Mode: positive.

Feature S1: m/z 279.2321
MAJOR [> 33 %]: 83.0853 [C6H11+]; 95.0854 [C7H11+]; 97.1010 [C7H13+]; 109.1007 [C8H13+]; 135.1170 [C10H15+]; 265.2529
MODERATE [8–33 %]: 114.0912; 149.1320 [C11H17+]
-> Tentative composition C18H31O2+. Observed at 15.8 min.

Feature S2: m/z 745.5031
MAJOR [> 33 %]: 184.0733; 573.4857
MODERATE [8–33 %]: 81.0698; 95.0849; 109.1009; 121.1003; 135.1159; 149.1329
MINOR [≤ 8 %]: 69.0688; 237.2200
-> Fragments with one fitting formula: 121.1003 C9H13+, 109.1009 C8H13+, 95.0849 C7H11+, 81.0698 C6H9+. Observed at 16.8 min.

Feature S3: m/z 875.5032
MAJOR [> 33 %]: 549.4886 [C35H65O4+]
MODERATE [8–33 %]: 81.0695 [C6H9+]; 95.0858 [C7H11+]; 109.1012 [C8H13+]; 237.2222; 239.2374 [C16H31O+]; 311.2590; 313.2752
MINOR [≤ 8 %]: 67.0546; 71.0851 [C5H11+]; 85.1012 [C6H13+]; 121.1013 [C9H13+]; 135.1173 [C10H15+]; 155.0108; 219.2119
-> Tentatively CCCCCCC=CCCCCCCCC(=O)OC(COC(=O)CCCCCCCCCCCCCCC)COP(=O)(O)OCC(O)COP(=O)(O)OCC(O)CO or a related isomer (C41H80O15P2, [M+H]+). Likely class: Glycerophospholipids. Observed at 17.3 min.
Structure candidates for C41H80O15P2 [M+H]+, most likely first: 68% CCCCCCC=CCCCCCCCC(=O)OC(COC(=O)CCCCCCCCCCCCCCC)COP(=O)(O)OCC(O)COP(=O)(O)OCC(O)CO; 32% something else

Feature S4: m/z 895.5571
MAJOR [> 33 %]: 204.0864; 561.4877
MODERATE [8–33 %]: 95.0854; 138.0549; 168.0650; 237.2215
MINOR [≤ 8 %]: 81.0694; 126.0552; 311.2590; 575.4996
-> Fragments with one fitting formula: 168.0650 C8H10NO3+, 138.0549 C7H8NO2+, 126.0552 C6H8NO2+, 95.0854 C7H11+, 81.0694 C6H9+. Observed at 17.6 min.

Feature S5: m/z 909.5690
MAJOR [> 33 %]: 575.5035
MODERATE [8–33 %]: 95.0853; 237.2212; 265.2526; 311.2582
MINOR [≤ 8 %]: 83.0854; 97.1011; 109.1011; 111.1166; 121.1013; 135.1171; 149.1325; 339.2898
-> Fragments with one fitting formula: 135.1171 C10H15+, 121.1013 C9H13+, 109.1011 C8H13+, 97.1011 C7H13+, 95.0853 C7H11+, 83.0854 C6H11+. Observed at 17.8 min.

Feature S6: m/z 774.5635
MAJOR [> 33 %]: 184.0731 [C5H15NO4P+]
MODERATE [8–33 %]: 603.5333 [C39H71O4+]; 774.5609 [C42H81NO9P+ precursor]
MINOR [≤ 8 %]: 81.0695; 95.0852 [C7H11+]; 121.1007; 124.9994; 265.2534
-> Probably PC 34:2;O, C42H80NO9P, as [M+H]+. Observed at 18.5 min.

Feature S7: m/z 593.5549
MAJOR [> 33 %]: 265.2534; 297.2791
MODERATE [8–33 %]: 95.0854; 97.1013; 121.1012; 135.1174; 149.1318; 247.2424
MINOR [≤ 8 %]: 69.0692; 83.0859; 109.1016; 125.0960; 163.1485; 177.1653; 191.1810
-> The ion at 297.2791 would be the monomer if this is a proton-bound dimer. Fragments with one fitting formula: 149.1318 C11H17+, 125.0960 C8H13O+, 121.1012 C9H13+, 109.1016 C8H13+, 97.1013 C7H13+, 95.0854 C7H11+, 83.0859 C6H11+. Observed at 19.3 min.

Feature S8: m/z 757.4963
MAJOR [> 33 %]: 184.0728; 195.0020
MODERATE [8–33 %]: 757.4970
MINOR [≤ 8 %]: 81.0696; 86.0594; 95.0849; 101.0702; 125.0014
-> Fragments with one fitting formula: 101.0702 C4H9N2O+, 95.0849 C7H11+, 86.0594 C4H8NO+. Observed at 21.0 min.

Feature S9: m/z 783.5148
MAJOR [> 33 %]: 195.0027 [C3H9NaO6P+]; 783.5140 [C41H77NaO10P+ precursor]
MODERATE [8–33 %]: 95.0850 [C7H11+]; 150.0549
MINOR [≤ 8 %]: 81.0696 [C6H9+]
-> Tentative composition C41H77NaO10P+. Observed at 21.1 min.

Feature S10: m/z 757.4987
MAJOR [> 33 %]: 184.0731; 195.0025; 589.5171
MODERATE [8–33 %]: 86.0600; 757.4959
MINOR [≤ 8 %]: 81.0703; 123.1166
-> Fragments with one fitting formula: 86.0600 C4H8NO+, 81.0703 C6H9+. Formula candidates: C43H69N2O9+ 0.10. Observed at 21.4 min.

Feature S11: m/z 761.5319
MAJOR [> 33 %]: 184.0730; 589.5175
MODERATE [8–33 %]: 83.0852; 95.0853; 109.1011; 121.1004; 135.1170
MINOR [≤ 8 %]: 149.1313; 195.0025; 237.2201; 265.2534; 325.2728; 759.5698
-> Fragments with one fitting formula: 135.1170 C10H15+, 121.1004 C9H13+, 109.1011 C8H13+, 95.0853 C7H11+, 83.0852 C6H11+. Observed at 21.7 min.

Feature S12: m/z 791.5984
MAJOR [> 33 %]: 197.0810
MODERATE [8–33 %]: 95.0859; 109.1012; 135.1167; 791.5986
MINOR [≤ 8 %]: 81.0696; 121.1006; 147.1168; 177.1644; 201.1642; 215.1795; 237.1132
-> Fragments with one fitting formula: 147.1168 C11H15+, 135.1167 C10H15+, 121.1006 C9H13+, 109.1012 C8H13+, 95.0859 C7H11+, 81.0696 C6H9+. Observed at 21.8 min.

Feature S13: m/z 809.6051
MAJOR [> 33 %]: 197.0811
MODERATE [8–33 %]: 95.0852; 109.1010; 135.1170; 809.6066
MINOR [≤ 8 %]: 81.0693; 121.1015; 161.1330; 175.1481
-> Fragments with one fitting formula: 135.1170 C10H15+, 121.1015 C9H13+, 109.1010 C8H13+, 95.0852 C7H11+, 81.0693 C6H9+. Observed at 21.8 min.

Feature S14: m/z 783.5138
MAJOR [> 33 %]: 195.0030 [C3H9NaO6P+]
MODERATE [8–33 %]: 150.0549; 166.0497; 783.5156 [C41H77NaO10P+ precursor]
MINOR [≤ 8 %]: 81.0697 [C6H9+]; 95.0851 [C7H11+]; 109.1009 [C8H13+]; 121.1015 [C9H13+]; 135.1170 [C10H15+]
-> Tentative composition C41H77NaO10P+. Observed at 21.8 min.

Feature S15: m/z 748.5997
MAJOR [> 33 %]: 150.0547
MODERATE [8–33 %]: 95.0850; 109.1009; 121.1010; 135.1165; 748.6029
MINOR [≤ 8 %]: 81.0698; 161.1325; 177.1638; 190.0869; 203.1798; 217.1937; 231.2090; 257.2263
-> Fragments with one fitting formula: 161.1325 C12H17+, 135.1165 C10H15+, 121.1010 C9H13+, 109.1009 C8H13+, 95.0850 C7H11+, 81.0698 C6H9+. Observed at 22.1 min.

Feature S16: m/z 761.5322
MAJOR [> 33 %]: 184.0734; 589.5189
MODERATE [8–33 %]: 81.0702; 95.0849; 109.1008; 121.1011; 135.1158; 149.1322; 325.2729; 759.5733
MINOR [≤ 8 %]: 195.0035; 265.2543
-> Fragments with one fitting formula: 149.1322 C11H17+, 121.1011 C9H13+, 109.1008 C8H13+, 95.0849 C7H11+, 81.0702 C6H9+. Observed at 22.1 min.

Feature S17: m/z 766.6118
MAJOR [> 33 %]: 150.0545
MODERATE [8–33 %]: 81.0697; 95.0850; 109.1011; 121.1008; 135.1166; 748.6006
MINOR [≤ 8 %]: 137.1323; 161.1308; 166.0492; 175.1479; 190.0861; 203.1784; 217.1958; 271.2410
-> Losses from the precursor: H2O to 748.6006. Fragments with one fitting formula: 135.1166 C10H15+, 121.1008 C9H13+, 109.1011 C8H13+, 95.0850 C7H11+, 81.0697 C6H9+. Observed at 22.2 min.

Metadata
Organism: Halomonas
MS platform: impact II
Study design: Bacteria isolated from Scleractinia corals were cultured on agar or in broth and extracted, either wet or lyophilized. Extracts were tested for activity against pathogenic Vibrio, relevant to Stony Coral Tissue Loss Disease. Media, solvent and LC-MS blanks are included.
Strain: McH1-25
Medium: broth
Extract: Lyophilized
Project: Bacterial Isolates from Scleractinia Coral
